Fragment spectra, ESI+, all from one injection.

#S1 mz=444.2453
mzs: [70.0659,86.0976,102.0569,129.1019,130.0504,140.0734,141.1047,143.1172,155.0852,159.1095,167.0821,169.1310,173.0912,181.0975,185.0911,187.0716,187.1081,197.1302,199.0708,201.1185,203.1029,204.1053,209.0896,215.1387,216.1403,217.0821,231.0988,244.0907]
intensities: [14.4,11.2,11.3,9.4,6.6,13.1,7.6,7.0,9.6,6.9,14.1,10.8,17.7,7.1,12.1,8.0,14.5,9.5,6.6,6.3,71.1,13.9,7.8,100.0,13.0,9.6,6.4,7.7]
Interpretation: Ion C19H34N5O7+, likely [M+H]+ of C19H33N5O7; structure open. This scan alone may not settle the call. Retention 52 s.
Annotated peaks: m/z 244.0907 C9H14N3O5+; m/z 217.0821 C8H13N2O5+; m/z 215.1387 C10H19N2O3+; m/z 203.1029 C8H15N2O4+; m/z 199.0708 C8H11N2O4+; m/z 187.0716 C7H11N2O4+; m/z 185.0911 C8H13N2O3+; m/z 173.0912 C7H13N2O3+; m/z 155.0852 C12H11+; m/z 143.1172 C7H15N2O+
Chance of each structure for C19H33N5O7 [M+H]+: CCC(C)C(NC(=O)C(N)CO)C(=O)N1CCCC1C(=O)NC(CCC(N)=O)C(=O)O (in silico), p=0.06; CC(C)CC(NC(=O)C(N)CO)C(=O)N1CCCC1C(=O)NC(CCC(N)=O)C(=O)O (in silico), p=0.04; not listed, p=0.90

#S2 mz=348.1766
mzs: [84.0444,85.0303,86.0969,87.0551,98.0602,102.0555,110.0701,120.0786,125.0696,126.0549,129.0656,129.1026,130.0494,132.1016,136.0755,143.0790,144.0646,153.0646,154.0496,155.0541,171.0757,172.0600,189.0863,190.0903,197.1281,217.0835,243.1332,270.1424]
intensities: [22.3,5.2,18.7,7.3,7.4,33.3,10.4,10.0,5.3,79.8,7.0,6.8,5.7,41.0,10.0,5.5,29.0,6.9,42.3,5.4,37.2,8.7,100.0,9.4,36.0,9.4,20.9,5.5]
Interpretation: [M+H]+ of C14H25N3O7; a weak lead is Ser-Glu-Ile, CCC(C)C(NC(=O)C(CCC(=O)O)NC(=O)C(N)CO)C(=O)O or something close to it. Retention 51 s.
Annotated peaks: m/z 270.1424 C12H20N3O4+ loss of C2H6O3; m/z 243.1332 C11H19N2O4+; m/z 197.1281 C10H17N2O2+; m/z 189.0863 C7H13N2O4+; m/z 172.0600 C7H10NO4+; m/z 171.0757 C7H11N2O3+; m/z 154.0496 C7H8NO3+; m/z 153.0646 C7H9N2O2+; m/z 144.0646 C6H10NO3+; m/z 136.0755 C8H10NO+; m/z 132.1016 C6H14NO2+; m/z 130.0494 C5H8NO3+; m/z 129.0656 C5H9N2O2+; m/z 126.0549 C6H8NO2+; m/z 125.0696 C6H9N2O+; m/z 110.0701 C5H8N3+; m/z 102.0555 C4H8NO2+; m/z 98.0602 C5H8NO+; m/z 87.0551 C3H7N2O+; m/z 86.0969 C5H12N+; m/z 84.0444 C4H6NO+
Chance of each structure for C14H25N3O7 [M+H]+: Ser-Glu-Leu, CC(C)CC(NC(=O)C(CCC(=O)O)NC(=O)C(N)CO)C(=O)O, p=0.12; Ser-Glu-Ile, CCC(C)C(NC(=O)C(CCC(=O)O)NC(=O)C(N)CO)C(=O)O, p=0.10; not listed, p=0.78

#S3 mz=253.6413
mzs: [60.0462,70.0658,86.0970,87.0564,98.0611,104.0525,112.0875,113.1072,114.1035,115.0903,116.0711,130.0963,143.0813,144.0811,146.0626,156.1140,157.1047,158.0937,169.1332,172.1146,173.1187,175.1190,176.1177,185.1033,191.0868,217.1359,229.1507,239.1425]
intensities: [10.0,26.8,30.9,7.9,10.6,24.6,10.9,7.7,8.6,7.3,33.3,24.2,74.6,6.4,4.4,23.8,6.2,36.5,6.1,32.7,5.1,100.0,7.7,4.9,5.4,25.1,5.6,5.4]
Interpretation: No annotation. Retention 59 s.

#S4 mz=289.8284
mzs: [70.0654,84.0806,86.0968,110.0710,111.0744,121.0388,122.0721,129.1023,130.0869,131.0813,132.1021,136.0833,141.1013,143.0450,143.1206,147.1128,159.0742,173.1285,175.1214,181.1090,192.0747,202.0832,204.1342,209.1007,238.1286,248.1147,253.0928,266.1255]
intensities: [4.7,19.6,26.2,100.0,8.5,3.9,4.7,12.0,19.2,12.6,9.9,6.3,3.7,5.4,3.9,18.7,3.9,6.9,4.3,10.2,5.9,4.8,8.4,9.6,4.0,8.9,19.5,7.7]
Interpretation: Fragments with one fitting formula: 86.0968 C5H12N+, 84.0806 C5H10N+. Retention 51 s.

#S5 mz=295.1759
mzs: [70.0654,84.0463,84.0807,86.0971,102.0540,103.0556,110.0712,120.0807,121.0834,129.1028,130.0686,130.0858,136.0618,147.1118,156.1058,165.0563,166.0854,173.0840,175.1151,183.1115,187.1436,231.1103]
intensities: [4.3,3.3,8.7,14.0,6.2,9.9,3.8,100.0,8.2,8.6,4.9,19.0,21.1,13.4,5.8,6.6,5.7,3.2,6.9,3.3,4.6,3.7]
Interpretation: Tentative composition C14H23N4O3+. The call may need more than this one scan. Retention 68 s.
Annotated peaks: m/z 187.1436 C9H19N2O2+; m/z 166.0854 C9H12NO2+; m/z 136.0618 C7H8N2O+•; m/z 130.0858 C6H12NO2+; m/z 102.0540 C4H8NO2+; m/z 86.0971 C5H12N+; m/z 84.0807 C5H10N+; m/z 70.0654 C4H8N+

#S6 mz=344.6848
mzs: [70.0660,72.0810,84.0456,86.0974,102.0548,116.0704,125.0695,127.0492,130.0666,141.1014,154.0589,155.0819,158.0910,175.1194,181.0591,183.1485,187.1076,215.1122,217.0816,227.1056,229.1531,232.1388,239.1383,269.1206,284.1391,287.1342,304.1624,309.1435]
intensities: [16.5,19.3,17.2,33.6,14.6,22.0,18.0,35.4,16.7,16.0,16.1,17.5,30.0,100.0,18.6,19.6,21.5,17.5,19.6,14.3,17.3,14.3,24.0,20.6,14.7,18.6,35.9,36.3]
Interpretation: Fragments with one fitting formula: 127.0492 C5H7N2O2+, 116.0704 C5H10NO2+, 102.0548 C4H8NO2+, 72.0810 C4H10N+. Retention 66 s.

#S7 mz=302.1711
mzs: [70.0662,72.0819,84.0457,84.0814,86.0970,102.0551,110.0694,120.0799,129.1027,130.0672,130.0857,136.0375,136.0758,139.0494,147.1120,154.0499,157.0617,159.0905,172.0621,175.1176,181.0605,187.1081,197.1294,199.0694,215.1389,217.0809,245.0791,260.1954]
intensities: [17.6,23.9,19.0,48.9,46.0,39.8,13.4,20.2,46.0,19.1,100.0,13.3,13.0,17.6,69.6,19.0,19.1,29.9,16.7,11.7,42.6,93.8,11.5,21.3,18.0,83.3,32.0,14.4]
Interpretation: Tentative composition C13H24N3O5+. Another ion of the same compound would help confirm this. Retention 46 s.
Annotated peaks: m/z 217.0809 C8H13N2O5+ loss of C5H11N; m/z 215.1389 C10H19N2O3+ loss of C3H5NO2; m/z 172.0621 C10H8N2O+•; m/z 159.0905 C10H11N2+; m/z 154.0499 C7H8NO3+; m/z 139.0494 C6H7N2O2+; m/z 136.0758 C8H10NO+; m/z 130.0857 C6H12NO2+; m/z 102.0551 C4H8NO2+; m/z 86.0970 C5H12N+; m/z 84.0814 C5H10N+

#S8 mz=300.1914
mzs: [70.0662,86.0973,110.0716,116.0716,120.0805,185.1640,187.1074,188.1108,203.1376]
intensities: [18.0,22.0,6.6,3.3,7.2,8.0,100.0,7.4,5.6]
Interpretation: Ion C14H26N3O4+, likely [M+H]+ of C14H25N3O4; structure open. This scan alone may not settle the call. Retention 58 s.
Annotated peaks: m/z 203.1376 C9H19N2O3+ loss of C5H7NO; m/z 187.1074 C8H15N2O3+; m/z 185.1640 C10H21N2O+; m/z 110.0716 C5H8N3+

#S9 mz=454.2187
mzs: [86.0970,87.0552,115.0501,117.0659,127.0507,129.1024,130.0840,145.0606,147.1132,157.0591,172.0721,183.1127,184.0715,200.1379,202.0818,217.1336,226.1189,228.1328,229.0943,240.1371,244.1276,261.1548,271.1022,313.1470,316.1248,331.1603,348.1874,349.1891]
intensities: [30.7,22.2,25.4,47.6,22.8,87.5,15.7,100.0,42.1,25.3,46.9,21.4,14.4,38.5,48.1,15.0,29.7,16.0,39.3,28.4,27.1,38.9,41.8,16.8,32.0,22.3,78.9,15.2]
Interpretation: Fragments with one fitting formula: 87.0552 C3H7N2O+. Retention 66 s.

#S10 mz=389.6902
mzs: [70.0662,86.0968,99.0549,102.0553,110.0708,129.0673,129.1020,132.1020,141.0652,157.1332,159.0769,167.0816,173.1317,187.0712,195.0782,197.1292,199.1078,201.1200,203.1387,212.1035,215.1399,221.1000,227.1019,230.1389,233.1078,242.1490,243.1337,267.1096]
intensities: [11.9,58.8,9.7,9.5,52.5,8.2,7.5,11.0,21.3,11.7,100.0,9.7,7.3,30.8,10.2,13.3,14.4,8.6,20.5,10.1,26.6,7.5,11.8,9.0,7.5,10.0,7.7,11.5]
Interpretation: Fragments with one fitting formula: 173.1317 C13H17+, 157.1332 C8H17N2O+, 141.0652 C6H9N2O2+, 132.1020 C6H14NO2+, 110.0708 C5H8N3+, 102.0553 C4H8NO2+, 99.0549 C4H7N2O+, 86.0968 C5H12N+. Retention 54 s.

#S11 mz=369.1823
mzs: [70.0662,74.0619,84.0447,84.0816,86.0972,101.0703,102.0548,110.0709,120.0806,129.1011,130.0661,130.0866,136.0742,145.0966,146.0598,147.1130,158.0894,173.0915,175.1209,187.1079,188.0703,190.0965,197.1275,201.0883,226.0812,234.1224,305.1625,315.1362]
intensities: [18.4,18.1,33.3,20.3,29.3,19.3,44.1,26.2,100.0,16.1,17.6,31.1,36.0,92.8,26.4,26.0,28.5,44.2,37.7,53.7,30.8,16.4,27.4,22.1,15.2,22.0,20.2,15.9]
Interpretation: Fragments with one fitting formula: 173.0915 C7H13N2O3+, 145.0966 C6H13N2O2+, 110.0709 C5H8N3+, 102.0548 C4H8NO2+, 101.0703 C4H9N2O+, 84.0447 C4H6NO+. Retention 53 s.

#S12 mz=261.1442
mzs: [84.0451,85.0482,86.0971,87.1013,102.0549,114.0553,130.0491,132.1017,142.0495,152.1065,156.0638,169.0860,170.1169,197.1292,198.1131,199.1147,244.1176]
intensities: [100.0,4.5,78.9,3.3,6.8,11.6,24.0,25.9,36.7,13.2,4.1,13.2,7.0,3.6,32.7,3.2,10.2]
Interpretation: Composition C11H21N2O5+; not identified further. Retention 69 s.
Annotated peaks: m/z 244.1176 C11H18NO5+ loss of NH3; m/z 170.1169 C9H16NO2+ loss of C2H5NO3; m/z 169.0860 C9H13O3+ loss of C2H8N2O2; m/z 152.1065 C9H14NO+; m/z 142.0495 C6H8NO3+; m/z 132.1017 C6H14NO2+; m/z 130.0491 C5H8NO3+; m/z 114.0553 C5H8NO2+; m/z 102.0549 C4H8NO2+; m/z 86.0971 C5H12N+

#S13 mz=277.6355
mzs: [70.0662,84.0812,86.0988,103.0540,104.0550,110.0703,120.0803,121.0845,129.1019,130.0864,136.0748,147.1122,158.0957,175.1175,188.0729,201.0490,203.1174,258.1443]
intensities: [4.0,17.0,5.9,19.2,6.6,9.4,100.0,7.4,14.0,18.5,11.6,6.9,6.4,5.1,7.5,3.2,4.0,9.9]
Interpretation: Unknown. Retention 48 s.

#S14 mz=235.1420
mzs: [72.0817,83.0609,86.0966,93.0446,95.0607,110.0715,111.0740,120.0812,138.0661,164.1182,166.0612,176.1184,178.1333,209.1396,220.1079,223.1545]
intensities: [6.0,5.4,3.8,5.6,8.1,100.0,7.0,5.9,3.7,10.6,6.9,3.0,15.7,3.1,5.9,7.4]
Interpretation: Fragments with one fitting formula: 95.0607 C5H7N2+, 93.0446 C5H5N2+. Retention 61 s.

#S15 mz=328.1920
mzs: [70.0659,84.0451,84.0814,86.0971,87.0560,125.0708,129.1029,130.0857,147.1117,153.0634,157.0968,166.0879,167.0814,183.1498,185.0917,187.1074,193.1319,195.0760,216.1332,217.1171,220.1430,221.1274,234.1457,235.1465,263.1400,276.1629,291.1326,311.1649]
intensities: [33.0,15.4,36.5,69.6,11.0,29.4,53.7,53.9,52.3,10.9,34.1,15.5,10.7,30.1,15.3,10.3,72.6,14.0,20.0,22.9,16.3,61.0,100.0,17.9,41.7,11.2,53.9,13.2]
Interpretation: Losses from the precursor: NH3 to 311.1649. Fragments with one fitting formula: 130.0857 C6H12NO2+, 125.0708 C6H9N2O+. Retention 63 s.

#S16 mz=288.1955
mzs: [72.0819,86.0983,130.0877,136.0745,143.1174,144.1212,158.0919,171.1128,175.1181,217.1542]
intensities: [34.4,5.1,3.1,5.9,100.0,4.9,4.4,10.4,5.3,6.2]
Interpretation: Tentative composition C18H26NO2+. The call may need more than this one scan. Much of the strong signal is not assigned to this ion. Retention 61 s.

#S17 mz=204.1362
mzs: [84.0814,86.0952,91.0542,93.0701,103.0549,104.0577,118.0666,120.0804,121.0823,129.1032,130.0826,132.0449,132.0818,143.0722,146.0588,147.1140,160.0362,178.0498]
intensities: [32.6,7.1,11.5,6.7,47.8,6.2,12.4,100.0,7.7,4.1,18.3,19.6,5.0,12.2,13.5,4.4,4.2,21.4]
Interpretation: Fragments with one fitting formula: 93.0701 C7H9+. Retention 65 s.

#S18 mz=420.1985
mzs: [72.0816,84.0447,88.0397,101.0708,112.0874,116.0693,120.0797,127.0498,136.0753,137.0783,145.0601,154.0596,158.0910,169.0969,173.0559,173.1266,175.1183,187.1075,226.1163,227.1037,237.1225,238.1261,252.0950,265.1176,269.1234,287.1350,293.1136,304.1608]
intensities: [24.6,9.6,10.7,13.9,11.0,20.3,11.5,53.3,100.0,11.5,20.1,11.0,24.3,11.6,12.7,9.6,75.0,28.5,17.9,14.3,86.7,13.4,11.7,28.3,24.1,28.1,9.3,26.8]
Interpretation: Fragments with one fitting formula: 158.0910 C6H12N3O2+, 145.0601 C5H9N2O3+, 136.0753 C8H10NO+, 127.0498 C5H7N2O2+, 116.0693 C5H10NO2+, 101.0708 C4H9N2O+, 88.0397 C3H6NO2+, 84.0447 C4H6NO+. Retention 59 s.

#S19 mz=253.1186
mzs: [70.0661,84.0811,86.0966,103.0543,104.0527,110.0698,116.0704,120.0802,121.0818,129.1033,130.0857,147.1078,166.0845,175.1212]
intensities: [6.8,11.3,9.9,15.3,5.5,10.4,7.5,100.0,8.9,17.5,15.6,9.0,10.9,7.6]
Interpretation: [M+H]+ of C12H16N2O4; a weak lead is Ser-phe, NC(CO)C(=O)NC(Cc1ccccc1)C(=O)O or something close to it. Class: Carboxylic acids and derivatives. Retention 52 s.
Annotated peaks: m/z 130.0857 C6H12NO2+; m/z 116.0704 C5H10NO2+; m/z 103.0543 C8H7+; m/z 86.0966 C5H12N+; m/z 84.0811 C5H10N+
Chance of each structure for C12H16N2O4 [M+H]+: Ser-phe, NC(CO)C(=O)NC(Cc1ccccc1)C(=O)O, p=0.34; H-Phe-Ser-OH, NC(Cc1ccccc1)C(=O)NC(CO)C(=O)O, p=0.03; not listed, p=0.63

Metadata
Organism: Mus musculus
MS platform: impact
Method: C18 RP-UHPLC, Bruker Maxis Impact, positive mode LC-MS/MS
